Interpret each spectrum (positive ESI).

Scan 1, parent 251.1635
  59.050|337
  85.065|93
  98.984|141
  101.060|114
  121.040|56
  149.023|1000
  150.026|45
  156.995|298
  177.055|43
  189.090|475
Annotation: Ion C15H23O3+, likely [M+H]+ of C15H22O3; structure open. Much of the strong signal is not assigned to this ion. Retention 8.3 min.

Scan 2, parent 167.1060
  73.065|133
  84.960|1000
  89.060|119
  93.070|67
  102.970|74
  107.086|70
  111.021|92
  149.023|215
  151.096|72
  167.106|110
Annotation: Ion formula C10H15O2+; adduct and structure open. May be an in-source fragment. Much of the strong signal is not assigned to this ion. Retention 8.3 min.

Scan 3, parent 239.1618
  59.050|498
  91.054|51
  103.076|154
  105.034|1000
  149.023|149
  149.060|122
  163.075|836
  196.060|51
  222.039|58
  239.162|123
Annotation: Ion C14H23O3+, likely [M+H]+ of C14H22O3; structure open. A better scan would help confirm this. Retention 8.3 min.
Annotated peaks: 59.050 C3H7O+ | 91.054 C7H7+ | 103.076 C5H11O2+ | 105.034 C7H5O+ | 239.162 precursor

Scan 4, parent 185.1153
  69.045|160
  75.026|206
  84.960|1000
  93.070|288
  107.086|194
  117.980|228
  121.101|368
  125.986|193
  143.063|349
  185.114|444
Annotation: Ion formula C10H17O3+; adduct and structure open. A better scan would help confirm this. Much of the strong signal is not assigned to this ion. Retention 8.4 min.

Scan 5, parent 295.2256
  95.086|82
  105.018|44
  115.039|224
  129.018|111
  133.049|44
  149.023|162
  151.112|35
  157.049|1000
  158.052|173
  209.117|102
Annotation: Ion formula C18H31O3+; adduct and structure open. A better scan would help confirm this. Much of the strong signal is not assigned to this ion. Retention 8.4 min.

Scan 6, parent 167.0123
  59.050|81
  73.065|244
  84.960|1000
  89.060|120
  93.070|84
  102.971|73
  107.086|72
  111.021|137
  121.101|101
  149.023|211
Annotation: Low-mass fragments fit 59.050 C3H7O+. No formula scored well. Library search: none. Retention 8.4 min.

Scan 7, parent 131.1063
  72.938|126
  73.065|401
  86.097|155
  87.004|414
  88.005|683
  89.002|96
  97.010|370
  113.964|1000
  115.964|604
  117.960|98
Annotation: Low-mass fragments fit 86.097 C5H12N+, 73.065 C4H9O+. Often a marker: 86.097 (leucine or isoleucine immonium); isomers are possible. No formula scored well. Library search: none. Retention 8.4 min.

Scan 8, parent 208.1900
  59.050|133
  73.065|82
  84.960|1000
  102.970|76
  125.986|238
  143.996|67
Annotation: Tentative composition C10H26NO3+. A better scan would help confirm this. Much of the strong signal is not assigned to this ion. Retention 8.4 min.

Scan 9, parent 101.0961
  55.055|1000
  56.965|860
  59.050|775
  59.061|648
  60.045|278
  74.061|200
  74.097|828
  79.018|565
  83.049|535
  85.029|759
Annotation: Tentative composition C6H13O+. A better scan would help confirm this. Much of the strong signal is not assigned to this ion. Retention 8.4 min.

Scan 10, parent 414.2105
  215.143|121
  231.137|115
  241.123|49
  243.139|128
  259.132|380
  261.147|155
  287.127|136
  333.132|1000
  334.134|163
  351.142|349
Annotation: Ion C20H32NO8+, likely [M+NH4]+ of C20H28O8; structure open. Retention 8.4 min.
Annotated peaks: 215.143 C15H19O+ | 231.137 C15H19O2+ | 261.147 C16H21O3+ | 287.127 C17H19O4+ | 333.132 C18H21O6+ loss of C2H11NO2 | 351.142 C18H23O7+ loss of C2H9NO

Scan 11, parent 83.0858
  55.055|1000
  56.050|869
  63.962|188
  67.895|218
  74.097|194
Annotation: Ion formula C6H11+; adduct and structure open. A better scan would help confirm this. Retention 8.5 min.

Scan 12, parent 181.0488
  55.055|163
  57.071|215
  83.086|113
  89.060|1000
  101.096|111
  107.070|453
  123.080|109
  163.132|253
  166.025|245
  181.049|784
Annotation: Tentative composition C9H9O4+. A better scan would help confirm this. Retention 8.5 min.

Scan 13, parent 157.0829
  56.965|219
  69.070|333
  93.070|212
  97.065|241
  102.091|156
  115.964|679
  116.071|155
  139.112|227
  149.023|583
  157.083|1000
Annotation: Tentative composition C6H14NaO3+. This spectrum alone may not be enough to confirm it. Much of the strong signal is not assigned to this ion. Retention 8.5 min.

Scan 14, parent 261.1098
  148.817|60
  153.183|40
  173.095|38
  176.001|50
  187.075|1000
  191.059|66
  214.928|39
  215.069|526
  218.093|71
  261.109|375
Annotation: Tentative composition C15H17O4+. A better scan would help confirm this. Retention 8.5 min.
Annotated peaks: 187.075 C12H11O2+ loss of C3H6O2 | 215.069 C13H11O3+ loss of C2H6O | 261.109 precursor

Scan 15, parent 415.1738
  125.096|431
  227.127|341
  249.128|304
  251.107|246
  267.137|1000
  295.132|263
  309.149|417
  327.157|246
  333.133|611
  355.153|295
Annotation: Ion C23H27O7+, likely [M+H]+ of C23H26O7; structure open. Retention 8.5 min.
Annotated peaks: 125.096 C8H13O+ | 227.127 C12H19O4+ | 249.128 C18H17O+ | 251.107 C17H15O2+ | 267.137 C18H19O2+ | 295.132 C19H19O3+ | 309.149 C20H21O3+ | 327.157 C20H23O4+ loss of C3H4O3 | 333.133 C18H21O6+ loss of C5H6O | 355.153 C21H23O5+ loss of C2H4O2

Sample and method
The study covers: Bacteria, Fungi
Instrument: Q Exactive Plus
Preparation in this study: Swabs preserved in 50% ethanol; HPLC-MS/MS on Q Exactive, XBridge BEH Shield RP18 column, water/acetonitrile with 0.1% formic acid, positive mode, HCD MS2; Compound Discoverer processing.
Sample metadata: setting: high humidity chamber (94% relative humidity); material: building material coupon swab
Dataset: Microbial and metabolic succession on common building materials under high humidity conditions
